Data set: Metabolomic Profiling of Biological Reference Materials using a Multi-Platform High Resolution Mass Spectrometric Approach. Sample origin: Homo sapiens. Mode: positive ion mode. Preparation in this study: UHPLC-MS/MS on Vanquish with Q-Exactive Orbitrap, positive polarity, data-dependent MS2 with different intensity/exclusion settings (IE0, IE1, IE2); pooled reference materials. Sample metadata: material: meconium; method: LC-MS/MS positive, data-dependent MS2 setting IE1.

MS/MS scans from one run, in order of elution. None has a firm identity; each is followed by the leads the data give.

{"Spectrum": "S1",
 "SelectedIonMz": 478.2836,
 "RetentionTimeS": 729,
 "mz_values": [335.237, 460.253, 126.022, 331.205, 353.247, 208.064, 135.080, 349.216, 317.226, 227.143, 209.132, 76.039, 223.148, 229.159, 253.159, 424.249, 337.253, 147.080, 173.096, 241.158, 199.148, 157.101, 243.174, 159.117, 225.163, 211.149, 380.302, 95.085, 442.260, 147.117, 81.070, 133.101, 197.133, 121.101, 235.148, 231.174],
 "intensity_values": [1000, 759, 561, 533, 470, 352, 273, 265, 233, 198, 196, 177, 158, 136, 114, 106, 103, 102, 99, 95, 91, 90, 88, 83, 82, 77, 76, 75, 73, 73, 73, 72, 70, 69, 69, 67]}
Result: By mass alone: 159.117 C12H15+, 157.101 C12H13+, 147.117 C11H15+, 135.080 C9H11O+, 133.101 C10H13+, 121.101 C9H13+, 95.085 C7H11+, 81.070 C6H9+, 76.039 C2H6NO2+. No formula scored well. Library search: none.

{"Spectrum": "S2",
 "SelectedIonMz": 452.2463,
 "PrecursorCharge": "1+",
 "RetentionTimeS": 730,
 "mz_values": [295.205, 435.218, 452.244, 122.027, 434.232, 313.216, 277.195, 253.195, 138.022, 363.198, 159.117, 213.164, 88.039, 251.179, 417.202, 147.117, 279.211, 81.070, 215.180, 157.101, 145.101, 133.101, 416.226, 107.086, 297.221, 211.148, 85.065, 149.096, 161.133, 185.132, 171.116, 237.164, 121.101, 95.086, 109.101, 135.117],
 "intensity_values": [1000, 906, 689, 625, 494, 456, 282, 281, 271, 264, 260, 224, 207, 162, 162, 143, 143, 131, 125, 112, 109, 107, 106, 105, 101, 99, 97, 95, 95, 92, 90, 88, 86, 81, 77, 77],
 "label": ["C21H27O+", "", "C24H38NO5S+ precursor", "C3H8NO2S+", "", "C21H29O2+", "C21H25+", "C19H25+", "C3H8NO3S+", "C21H31O3S+", "C12H15+", "C16H21+", "C3H6NO2+", "C19H23+", "", "C11H15+", "C21H27+", "C6H9+", "C16H23+", "C12H13+", "C11H13+", "C10H13+", "C24H34NO3S+", "C8H11+", "C21H29O+", "C16H19+", "C5H9O+", "C10H13O+", "C12H17+", "C14H17+", "C13H15+", "C18H21+", "C9H13+", "C7H11+", "C8H13+", "C10H15+"]}
Result: Likely formula C24H37NO5S ([M+H]+, ion C24H38NO5S+).

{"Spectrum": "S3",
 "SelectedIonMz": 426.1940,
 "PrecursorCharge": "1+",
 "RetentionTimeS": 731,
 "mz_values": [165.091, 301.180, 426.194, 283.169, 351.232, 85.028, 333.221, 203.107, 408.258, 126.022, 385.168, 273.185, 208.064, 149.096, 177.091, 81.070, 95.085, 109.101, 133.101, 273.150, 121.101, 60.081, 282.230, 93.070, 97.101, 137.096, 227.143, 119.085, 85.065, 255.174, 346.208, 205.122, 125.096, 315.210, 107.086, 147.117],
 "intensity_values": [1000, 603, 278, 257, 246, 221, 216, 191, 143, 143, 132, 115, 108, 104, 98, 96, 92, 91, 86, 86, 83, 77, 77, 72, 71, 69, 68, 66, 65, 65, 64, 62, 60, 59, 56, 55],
 "label": ["C10H13O2+", "C19H25O3+", "C21H32NO6S+ precursor", "C19H23O2+", "", "C4H5O2+", "", "C13H15O2+", "", "C2H8NO3S+", "C19H29O6S+", "C18H25O2+", "C7H14NO4S+", "C10H13O+", "C11H13O2+", "C6H9+", "C7H11+", "C8H13+", "C10H13+", "", "C9H13+", "C3H10N+", "", "C7H9+", "C7H13+", "C9H13O+", "C16H19O+", "C9H11+", "C5H9O+", "C18H23O+", "", "C13H17O2+", "C8H13O+", "", "C8H11+", "C11H15+"]}
Result: Likely formula C21H31NO6S ([M+H]+, ion C21H32NO6S+).

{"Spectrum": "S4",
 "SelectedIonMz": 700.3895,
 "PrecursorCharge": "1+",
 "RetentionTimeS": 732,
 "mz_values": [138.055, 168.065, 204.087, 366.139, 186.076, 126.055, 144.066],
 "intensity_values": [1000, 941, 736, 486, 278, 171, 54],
 "label": ["C7H8NO2+", "C8H10NO3+", "C8H14NO5+", "C14H24NO10+", "C8H12NO4+", "C6H8NO2+", "C6H10NO3+"]}
Result: Ion formula probably C35H58NO13+.

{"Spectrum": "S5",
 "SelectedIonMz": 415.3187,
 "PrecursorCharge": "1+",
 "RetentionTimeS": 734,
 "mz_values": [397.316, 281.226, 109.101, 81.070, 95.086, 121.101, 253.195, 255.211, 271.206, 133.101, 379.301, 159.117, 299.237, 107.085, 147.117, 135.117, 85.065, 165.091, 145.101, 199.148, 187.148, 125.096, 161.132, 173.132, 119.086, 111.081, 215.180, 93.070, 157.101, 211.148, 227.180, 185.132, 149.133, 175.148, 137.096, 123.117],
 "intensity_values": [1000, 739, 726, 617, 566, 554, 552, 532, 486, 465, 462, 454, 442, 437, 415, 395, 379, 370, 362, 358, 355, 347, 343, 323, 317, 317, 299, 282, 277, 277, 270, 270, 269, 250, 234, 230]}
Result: By mass alone: 173.132 C13H17+, 165.091 C10H13O2+, 161.132 C12H17+, 159.117 C12H15+, 157.101 C12H13+, 149.133 C11H17+, 147.117 C11H15+, 145.101 C11H13+, 137.096 C9H13O+, 135.117 C10H15+, 133.101 C10H13+, 125.096 C8H13O+, 123.117 C9H15+, 121.101 C9H13+, 119.086 C9H11+, 111.081 C7H11O+, 109.101 C8H13+, 107.085 C8H11+, 95.086 C7H11+, 93.070 C7H9+, 85.065 C5H9O+, 81.070 C6H9+. No formula scored well. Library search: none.

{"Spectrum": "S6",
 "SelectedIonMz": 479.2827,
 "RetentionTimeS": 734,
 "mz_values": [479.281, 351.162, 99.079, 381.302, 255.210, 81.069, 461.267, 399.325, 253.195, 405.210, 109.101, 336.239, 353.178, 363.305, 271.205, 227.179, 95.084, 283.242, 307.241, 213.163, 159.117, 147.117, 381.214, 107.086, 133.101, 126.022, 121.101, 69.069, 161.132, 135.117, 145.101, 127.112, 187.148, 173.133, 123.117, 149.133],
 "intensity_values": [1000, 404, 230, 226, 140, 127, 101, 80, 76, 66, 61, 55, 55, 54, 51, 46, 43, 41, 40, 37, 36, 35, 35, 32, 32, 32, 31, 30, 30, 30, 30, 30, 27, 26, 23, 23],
 "label": ["C27H43O5S+ precursor", "C19H27O4S+", "", "", "C19H27+", "", "", "C27H43O2+", "C19H25+", "C23H33O4S+", "C8H13+", "", "C19H29O4S+", "", "C19H27O+", "C17H23+", "", "C21H31+", "C23H31+", "C16H21+", "C12H15+", "C11H15+", "", "C8H11+", "C10H13+", "", "C9H13+", "C5H9+", "C12H17+", "C10H15+", "C11H13+", "C8H15O+", "C14H19+", "C13H17+", "C9H15+", "C11H17+"]}
Result: Ion formula probably C27H43O5S+.

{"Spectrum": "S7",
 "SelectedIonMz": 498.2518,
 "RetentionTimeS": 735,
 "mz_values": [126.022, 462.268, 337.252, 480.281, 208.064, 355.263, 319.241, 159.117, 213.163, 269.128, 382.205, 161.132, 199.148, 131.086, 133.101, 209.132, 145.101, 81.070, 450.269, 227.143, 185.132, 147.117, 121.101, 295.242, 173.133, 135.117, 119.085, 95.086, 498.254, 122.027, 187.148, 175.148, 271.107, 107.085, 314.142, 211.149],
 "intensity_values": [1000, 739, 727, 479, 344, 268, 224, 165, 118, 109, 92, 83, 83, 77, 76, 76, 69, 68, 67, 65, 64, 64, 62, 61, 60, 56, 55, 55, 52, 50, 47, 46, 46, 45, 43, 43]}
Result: By mass alone: 173.133 C13H17+, 161.132 C12H17+, 159.117 C12H15+, 147.117 C11H15+, 145.101 C11H13+, 135.117 C10H15+, 133.101 C10H13+, 131.086 C10H11+, 121.101 C9H13+, 119.085 C9H11+, 95.086 C7H11+, 81.070 C6H9+. No formula scored well. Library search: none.

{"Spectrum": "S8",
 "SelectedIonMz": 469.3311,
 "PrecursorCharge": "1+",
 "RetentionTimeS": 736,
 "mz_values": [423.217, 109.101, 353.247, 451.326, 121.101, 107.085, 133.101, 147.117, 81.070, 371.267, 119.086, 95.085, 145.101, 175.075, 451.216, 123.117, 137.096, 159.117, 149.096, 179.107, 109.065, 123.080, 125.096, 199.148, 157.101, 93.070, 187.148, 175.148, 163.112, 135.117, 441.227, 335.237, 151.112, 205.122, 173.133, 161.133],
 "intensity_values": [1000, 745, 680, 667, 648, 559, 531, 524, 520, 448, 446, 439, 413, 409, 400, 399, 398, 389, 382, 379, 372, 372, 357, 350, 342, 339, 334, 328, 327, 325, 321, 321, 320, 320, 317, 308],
 "label": ["", "C8H13+", "C24H33O2+", "", "C9H13+", "C8H11+", "C10H13+", "C11H15+", "C6H9+", "", "C9H11+", "C7H11+", "C11H13+", "C11H11O2+", "", "C9H15+", "C9H13O+", "C12H15+", "C10H13O+", "C11H15O2+", "C7H9O+", "C8H11O+", "C8H13O+", "C15H19+", "C12H13+", "C7H9+", "C14H19+", "C13H19+", "C11H15O+", "C10H15+", "", "C24H31O+", "C10H15O+", "C13H17O2+", "C13H17+", "C12H17+"]}
Result: Ion formula C30H45O4+; adduct and structure open. This scan alone may not settle the call.

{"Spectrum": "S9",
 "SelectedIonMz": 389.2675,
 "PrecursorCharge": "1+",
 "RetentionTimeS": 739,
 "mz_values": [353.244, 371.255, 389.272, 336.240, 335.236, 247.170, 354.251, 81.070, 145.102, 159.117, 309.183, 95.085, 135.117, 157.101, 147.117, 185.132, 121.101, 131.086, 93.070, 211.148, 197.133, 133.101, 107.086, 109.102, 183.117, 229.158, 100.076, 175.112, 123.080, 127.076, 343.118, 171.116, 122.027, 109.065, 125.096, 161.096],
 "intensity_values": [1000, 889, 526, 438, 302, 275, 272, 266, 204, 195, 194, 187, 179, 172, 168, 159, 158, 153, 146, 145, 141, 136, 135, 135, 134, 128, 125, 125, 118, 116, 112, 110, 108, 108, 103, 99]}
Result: Precursor loses 3 H2O to 335.236. By mass alone: 171.116 C13H15+, 159.117 C12H15+, 157.101 C12H13+, 147.117 C11H15+, 145.102 C11H13+, 135.117 C10H15+, 133.101 C10H13+, 131.086 C10H11+, 127.076 C7H11O2+, 125.096 C8H13O+, 123.080 C8H11O+, 121.101 C9H13+, 109.102 C8H13+, 109.065 C7H9O+, 107.086 C8H11+, 100.076 C5H10NO+, 95.085 C7H11+, 93.070 C7H9+, 81.070 C6H9+. No formula scored well. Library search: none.

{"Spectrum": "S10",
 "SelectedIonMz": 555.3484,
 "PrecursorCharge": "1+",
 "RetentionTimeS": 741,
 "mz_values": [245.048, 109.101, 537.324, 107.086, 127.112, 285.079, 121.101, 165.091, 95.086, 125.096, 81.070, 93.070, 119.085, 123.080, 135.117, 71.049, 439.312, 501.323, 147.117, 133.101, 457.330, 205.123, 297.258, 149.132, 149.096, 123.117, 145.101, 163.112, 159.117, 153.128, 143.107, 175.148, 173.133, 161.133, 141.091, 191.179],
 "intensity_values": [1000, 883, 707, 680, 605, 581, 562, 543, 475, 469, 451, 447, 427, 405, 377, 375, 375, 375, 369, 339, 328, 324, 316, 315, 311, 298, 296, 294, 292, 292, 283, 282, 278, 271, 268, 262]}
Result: By mass alone: 173.133 C13H17+, 163.112 C11H15O+, 161.133 C12H17+, 159.117 C12H15+, 153.128 C10H17O+, 149.132 C11H17+, 149.096 C10H13O+, 147.117 C11H15+, 145.101 C11H13+, 143.107 C8H15O2+, 141.091 C8H13O2+, 135.117 C10H15+, 133.101 C10H13+, 127.112 C8H15O+, 125.096 C8H13O+, 123.117 C9H15+, 123.080 C8H11O+, 121.101 C9H13+, 119.085 C9H11+, 109.101 C8H13+, 107.086 C8H11+, 95.086 C7H11+, 93.070 C7H9+, 81.070 C6H9+, 71.049 C4H7O+. No formula scored well. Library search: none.

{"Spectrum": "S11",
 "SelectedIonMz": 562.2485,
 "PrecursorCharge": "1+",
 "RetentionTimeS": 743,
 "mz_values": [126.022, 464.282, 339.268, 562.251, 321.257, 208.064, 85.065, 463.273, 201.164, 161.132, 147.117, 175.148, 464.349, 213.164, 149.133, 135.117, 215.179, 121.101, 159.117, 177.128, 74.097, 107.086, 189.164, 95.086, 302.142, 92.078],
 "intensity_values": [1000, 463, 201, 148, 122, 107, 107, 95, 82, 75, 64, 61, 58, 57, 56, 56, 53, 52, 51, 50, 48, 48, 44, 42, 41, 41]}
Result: Ion formula C25H40NO13+; adduct and structure open. This scan alone may not settle the call. Much of the strong signal is not assigned to this ion.

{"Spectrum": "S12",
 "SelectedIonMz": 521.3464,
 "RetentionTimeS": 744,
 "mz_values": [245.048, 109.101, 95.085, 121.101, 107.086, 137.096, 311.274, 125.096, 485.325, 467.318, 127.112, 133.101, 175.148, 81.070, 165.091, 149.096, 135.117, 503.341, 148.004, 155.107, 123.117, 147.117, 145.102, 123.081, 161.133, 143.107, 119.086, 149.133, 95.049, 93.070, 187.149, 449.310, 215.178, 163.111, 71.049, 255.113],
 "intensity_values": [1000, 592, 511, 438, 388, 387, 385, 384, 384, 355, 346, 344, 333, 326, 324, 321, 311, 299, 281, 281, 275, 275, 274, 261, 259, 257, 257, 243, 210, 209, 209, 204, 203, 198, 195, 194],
 "label": ["", "C8H13+", "C7H11+", "C9H13+", "C8H11+", "C9H13O+", "C23H35+", "C8H13O+", "C30H45O5+", "", "C8H15O+", "C10H13+", "C13H19+", "C6H9+", "C10H13O2+", "C10H13O+", "C10H15+", "", "", "C9H15O2+", "C9H15+", "C11H15+", "C11H13+", "C8H11O+", "C12H17+", "C8H15O2+", "C9H11+", "C11H17+", "C6H7O+", "C7H9+", "C14H19+", "", "", "C11H15O+", "C4H7O+", ""]}
Result: Ion formula probably C30H49O7+.

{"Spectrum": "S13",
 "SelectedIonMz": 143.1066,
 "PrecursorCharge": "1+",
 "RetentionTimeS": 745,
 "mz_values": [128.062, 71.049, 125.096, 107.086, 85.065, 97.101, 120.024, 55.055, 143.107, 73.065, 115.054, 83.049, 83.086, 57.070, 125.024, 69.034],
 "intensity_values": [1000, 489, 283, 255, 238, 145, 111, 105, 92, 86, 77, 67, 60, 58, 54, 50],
 "label": ["", "C4H7O+", "C8H13O+", "C8H11+", "C5H9O+", "C7H13+", "", "C4H7+", "C8H15O2+ precursor", "C4H9O+", "", "C5H7O+", "C6H11+", "C4H9+", "", "C4H5O+"]}
Result: Ion formula C8H15O2+; adduct and structure open.

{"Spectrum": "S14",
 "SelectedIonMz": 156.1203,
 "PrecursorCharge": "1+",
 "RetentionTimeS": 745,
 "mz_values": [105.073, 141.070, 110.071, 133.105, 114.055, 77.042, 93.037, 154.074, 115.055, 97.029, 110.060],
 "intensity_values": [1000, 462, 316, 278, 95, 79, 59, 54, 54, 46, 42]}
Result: No formula scored well. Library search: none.

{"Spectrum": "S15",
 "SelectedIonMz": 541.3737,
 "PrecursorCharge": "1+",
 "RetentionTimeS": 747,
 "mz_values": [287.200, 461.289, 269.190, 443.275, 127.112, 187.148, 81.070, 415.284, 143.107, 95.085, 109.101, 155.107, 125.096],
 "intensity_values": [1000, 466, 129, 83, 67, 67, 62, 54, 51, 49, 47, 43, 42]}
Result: Tentative formulas, best first: C30H53O8+ 0.69. The first would be C30H52O8 as [M+H]+. Under C30H53O8+: fragment formulas: 461.289 C27H41O6+, 287.200 C19H27O2+, 269.190 C19H25O+, 187.148 C14H19+, 155.107 C9H15O2+, 143.107 C8H15O2+, 127.112 C8H15O+, 125.096 C8H13O+, 109.101 C8H13+, 95.085 C7H11+, 81.070 C6H9+. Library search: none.

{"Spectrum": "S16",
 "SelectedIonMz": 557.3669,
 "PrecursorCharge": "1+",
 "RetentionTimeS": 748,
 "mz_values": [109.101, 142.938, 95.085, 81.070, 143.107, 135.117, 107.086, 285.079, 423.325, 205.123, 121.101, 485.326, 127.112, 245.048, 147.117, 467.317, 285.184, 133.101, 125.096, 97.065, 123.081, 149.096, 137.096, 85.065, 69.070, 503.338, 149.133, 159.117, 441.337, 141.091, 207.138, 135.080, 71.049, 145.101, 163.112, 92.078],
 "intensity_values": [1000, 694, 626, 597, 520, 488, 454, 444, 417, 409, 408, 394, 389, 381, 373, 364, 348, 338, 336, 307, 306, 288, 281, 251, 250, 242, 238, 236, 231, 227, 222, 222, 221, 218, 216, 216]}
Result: By mass alone: 163.112 C11H15O+, 159.117 C12H15+, 149.133 C11H17+, 149.096 C10H13O+, 147.117 C11H15+, 145.101 C11H13+, 143.107 C8H15O2+, 141.091 C8H13O2+, 137.096 C9H13O+, 135.117 C10H15+, 135.080 C9H11O+, 133.101 C10H13+, 127.112 C8H15O+, 125.096 C8H13O+, 123.081 C8H11O+, 121.101 C9H13+, 109.101 C8H13+, 107.086 C8H11+, 97.065 C6H9O+, 95.085 C7H11+, 85.065 C5H9O+, 81.070 C6H9+, 71.049 C4H7O+, 69.070 C5H9+. No formula scored well. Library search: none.
